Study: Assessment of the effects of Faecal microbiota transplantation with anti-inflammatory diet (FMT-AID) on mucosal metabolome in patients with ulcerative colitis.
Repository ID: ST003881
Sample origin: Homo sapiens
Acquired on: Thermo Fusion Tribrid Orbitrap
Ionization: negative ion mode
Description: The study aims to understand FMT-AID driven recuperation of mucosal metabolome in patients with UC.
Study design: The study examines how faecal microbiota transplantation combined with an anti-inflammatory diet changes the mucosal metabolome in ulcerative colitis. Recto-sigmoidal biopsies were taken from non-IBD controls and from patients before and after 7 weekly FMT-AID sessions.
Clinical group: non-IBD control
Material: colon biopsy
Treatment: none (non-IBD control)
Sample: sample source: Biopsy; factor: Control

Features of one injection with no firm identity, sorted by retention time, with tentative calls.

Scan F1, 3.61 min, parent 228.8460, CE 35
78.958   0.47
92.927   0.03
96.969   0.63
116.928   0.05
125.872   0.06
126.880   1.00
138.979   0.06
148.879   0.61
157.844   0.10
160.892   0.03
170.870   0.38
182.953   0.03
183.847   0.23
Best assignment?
Likely inorganic or metal-containing ion.

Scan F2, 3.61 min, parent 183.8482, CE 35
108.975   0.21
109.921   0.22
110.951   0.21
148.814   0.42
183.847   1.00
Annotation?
Likely inorganic or metal-containing ion.

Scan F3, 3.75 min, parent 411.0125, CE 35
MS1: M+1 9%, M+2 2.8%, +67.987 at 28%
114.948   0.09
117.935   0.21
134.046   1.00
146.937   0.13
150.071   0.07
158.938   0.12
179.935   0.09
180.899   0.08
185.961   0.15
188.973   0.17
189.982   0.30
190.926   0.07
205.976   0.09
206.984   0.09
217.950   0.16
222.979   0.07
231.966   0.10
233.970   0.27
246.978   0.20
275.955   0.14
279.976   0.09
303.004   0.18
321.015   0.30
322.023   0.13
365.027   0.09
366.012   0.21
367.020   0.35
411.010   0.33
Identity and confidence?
Likely inorganic or metal-containing ion.

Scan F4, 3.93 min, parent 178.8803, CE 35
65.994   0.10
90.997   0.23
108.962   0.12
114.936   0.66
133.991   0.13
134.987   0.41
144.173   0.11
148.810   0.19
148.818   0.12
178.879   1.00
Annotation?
Likely inorganic or metal-containing ion. The spectrum may be mixed.

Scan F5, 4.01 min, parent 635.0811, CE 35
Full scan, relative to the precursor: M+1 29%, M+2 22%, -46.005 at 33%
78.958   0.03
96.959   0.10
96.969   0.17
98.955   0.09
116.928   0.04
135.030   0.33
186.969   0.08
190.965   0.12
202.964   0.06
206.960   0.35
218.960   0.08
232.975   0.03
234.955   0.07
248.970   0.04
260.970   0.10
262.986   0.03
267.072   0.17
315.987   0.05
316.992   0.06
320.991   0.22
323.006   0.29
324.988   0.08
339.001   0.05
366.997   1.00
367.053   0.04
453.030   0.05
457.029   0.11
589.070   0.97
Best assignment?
Precursor loses CH2O2 to 589.070. Ranked ion formulas (unconfirmed): C21H25N4O15P2- (score 0.26, explains 96%). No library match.

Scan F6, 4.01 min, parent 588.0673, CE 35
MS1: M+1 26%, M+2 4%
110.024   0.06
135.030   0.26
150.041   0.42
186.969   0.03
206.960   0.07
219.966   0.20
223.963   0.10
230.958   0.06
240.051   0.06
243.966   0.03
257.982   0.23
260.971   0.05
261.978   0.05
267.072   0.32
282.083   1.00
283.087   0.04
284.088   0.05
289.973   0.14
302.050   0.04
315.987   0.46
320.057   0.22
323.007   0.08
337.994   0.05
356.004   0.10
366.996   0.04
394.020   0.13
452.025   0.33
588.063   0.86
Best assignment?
No confident formula. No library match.

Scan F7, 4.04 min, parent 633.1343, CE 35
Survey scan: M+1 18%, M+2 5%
78.958   0.19 O3P-
96.959   0.57
96.969   1.00 H2O4P-
135.030   0.08 C5H3N4O-
267.072   0.36
326.041   0.03
328.057   0.03
365.049   0.28
587.076   0.03
Annotation?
Ion formula probably C20H26N8O14P-. Another ion of the same compound would help confirm this.

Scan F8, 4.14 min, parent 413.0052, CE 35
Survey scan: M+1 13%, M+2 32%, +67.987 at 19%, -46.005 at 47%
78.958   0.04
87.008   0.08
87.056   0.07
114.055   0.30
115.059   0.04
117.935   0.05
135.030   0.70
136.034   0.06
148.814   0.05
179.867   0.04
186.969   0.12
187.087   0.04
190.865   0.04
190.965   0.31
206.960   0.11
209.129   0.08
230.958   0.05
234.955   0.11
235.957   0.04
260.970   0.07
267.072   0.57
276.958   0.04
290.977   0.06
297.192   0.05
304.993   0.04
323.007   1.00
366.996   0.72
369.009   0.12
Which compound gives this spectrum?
Precursor loses CH2O2 to 366.996. Ranked ion formulas (unconfirmed): C13H9N4O10S- (score 0.29, explains 76%). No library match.

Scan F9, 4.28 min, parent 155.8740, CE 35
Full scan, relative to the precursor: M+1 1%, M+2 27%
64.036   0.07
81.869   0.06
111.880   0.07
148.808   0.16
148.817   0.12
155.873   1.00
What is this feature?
Likely inorganic or metal-containing ion.

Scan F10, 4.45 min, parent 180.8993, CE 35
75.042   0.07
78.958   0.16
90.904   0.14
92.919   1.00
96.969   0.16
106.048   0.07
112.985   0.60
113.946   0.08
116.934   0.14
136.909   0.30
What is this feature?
Likely inorganic or metal-containing ion. The spectrum may be mixed.

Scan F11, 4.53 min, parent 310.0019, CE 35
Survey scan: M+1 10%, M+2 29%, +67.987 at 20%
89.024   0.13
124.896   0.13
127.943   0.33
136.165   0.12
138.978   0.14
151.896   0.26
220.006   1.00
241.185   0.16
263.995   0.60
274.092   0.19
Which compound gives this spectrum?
Precursor loses CH2O2 to 263.995. Ranked ion formulas (unconfirmed): C6H15ClNO7P2- (score 0.12, explains 53%). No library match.

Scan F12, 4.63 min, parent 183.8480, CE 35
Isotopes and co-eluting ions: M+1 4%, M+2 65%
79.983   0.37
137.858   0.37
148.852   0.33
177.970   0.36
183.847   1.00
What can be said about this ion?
Likely inorganic or metal-containing ion.

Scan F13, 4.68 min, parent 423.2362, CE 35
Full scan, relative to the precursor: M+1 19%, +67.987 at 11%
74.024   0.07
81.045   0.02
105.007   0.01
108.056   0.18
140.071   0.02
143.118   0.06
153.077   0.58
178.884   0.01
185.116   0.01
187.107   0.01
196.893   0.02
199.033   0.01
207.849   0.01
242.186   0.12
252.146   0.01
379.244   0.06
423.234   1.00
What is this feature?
No confident formula. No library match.

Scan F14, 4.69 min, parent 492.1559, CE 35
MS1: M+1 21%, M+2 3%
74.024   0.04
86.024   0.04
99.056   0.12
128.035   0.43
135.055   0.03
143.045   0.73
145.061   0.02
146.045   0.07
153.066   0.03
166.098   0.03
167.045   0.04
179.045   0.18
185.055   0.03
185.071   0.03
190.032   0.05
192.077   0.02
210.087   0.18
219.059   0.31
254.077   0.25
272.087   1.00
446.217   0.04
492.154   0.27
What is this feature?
No confident formula. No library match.

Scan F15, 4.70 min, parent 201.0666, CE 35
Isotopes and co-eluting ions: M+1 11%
90.065   0.06
116.928   0.08
142.875   0.10
142.905   0.11
144.045   0.33 C9H6NO-
172.039   0.97 C10H6NO2-
201.066   1.00 precursor
Annotation?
Ion formula probably C11H9N2O2-.

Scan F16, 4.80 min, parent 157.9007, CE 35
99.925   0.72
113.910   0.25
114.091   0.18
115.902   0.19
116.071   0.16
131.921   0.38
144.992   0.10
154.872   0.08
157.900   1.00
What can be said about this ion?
Likely inorganic or metal-containing ion. The spectrum may be mixed.

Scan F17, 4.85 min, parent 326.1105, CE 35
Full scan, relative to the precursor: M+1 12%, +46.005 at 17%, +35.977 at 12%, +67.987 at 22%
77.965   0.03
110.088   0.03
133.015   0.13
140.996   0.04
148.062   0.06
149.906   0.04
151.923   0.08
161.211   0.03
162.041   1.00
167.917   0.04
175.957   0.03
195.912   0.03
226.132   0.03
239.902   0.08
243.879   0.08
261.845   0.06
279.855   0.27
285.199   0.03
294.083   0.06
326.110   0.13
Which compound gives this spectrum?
No confident formula. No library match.

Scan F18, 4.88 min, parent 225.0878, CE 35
62.899   0.10
82.029   0.66 C4H4NO-
89.024   0.39 C3H5O3-
96.015   0.10
104.927   0.19
112.040   0.12 C5H6NO2-
148.879   0.57
150.136   0.10
160.153   0.12
161.044   0.19
179.055   0.55
181.097   1.00 C9H13N2O2-
225.087   0.48 precursor
What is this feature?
Likely formula C10H14N2O4 ([M-H]-, ion C10H13N2O4-). Class: Carboxylic acids and derivatives. The spectrum may be mixed.
Ranked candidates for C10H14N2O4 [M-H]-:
  2-[(5-aminofuran-2-carbonyl)amino]-3-methylbutanoic acid, CC(C)C(NC(=O)c1ccc(N)o1)C(=O)O (0.06)
  O=C(O)C1CCC(=O)N1C(=O)C1CCCN1 (0.03)
  PyroGlu-Pro, O=C1CCC(C(=O)N2CCCC2C(=O)O)N1 (0.03)
  none of these (0.88)

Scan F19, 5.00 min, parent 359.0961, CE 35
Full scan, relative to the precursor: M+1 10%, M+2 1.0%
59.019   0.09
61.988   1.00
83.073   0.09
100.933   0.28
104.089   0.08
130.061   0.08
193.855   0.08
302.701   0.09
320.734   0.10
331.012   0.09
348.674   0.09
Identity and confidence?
No confident formula. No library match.
